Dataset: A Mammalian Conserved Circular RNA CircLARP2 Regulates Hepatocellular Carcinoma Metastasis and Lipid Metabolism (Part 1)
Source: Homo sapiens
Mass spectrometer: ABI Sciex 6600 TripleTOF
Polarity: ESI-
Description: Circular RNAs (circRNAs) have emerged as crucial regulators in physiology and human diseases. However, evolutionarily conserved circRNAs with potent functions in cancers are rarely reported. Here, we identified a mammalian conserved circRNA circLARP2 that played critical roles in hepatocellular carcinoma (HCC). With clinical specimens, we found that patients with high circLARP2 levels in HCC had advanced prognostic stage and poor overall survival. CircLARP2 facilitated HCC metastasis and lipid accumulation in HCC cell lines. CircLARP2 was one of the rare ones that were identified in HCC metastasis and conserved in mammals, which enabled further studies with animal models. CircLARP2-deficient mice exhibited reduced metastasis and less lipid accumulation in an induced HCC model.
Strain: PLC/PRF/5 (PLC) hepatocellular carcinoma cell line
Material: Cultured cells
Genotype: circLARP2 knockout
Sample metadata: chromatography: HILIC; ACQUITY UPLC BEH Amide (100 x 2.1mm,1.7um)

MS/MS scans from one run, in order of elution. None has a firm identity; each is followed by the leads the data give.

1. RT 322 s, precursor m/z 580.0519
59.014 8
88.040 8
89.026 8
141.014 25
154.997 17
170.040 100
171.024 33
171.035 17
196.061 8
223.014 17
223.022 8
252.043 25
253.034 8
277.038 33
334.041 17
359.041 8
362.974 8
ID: Fragments with one fitting formula: 88.040 C3H6NO2-, 59.014 C2H3O2-. Formula: undetermined. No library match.

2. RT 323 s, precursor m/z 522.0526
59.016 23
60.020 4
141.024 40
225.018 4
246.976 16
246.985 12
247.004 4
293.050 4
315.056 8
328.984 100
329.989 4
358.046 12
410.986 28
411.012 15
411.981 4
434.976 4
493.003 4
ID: Ranked ion formulas (unconfirmed): C13H22N3O15P2- (score 0.39, explains 89%). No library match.

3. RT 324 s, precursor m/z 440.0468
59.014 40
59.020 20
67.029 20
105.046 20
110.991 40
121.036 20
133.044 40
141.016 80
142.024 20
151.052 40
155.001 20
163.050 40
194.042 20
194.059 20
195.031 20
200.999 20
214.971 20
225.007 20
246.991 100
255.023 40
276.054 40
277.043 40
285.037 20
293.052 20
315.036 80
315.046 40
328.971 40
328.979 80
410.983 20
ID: Fragments with one fitting formula: 67.029 C3H3N2-, 59.014 C2H3O2-. Formula: undetermined. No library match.

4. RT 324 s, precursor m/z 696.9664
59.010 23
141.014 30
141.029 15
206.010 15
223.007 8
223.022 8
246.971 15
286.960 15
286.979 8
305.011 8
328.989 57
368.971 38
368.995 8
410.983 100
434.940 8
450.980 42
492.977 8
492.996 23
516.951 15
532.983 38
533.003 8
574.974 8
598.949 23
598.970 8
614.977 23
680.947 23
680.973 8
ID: Likely inorganic or metal-containing ion. Estimated probability 0.65.

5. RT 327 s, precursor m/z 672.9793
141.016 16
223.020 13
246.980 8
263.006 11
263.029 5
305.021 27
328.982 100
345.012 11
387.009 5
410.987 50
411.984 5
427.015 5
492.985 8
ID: Reads as salt cluster ion (C12H20N2O19Na6K-). Estimated probability 0.74.

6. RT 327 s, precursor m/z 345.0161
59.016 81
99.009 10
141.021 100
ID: Reads as salt cluster ion (C8H13O9Na4-). Estimated probability 0.91.

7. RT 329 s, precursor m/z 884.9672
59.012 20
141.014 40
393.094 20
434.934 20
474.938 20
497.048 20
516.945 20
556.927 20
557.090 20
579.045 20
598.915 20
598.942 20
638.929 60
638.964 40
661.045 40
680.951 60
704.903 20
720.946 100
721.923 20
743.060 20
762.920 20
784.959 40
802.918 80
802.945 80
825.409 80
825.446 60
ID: Fragments with one fitting formula: 59.012 C2H3O2-. Formula: undetermined. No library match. The spectrum may be mixed.

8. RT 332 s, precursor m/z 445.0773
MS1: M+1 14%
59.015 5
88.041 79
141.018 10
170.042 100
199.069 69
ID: Fragments with one fitting formula: 88.041 C3H6NO2-. Ranked ion formulas (unconfirmed): C13H23N2O11P2- (score 0.15, explains 100%). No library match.
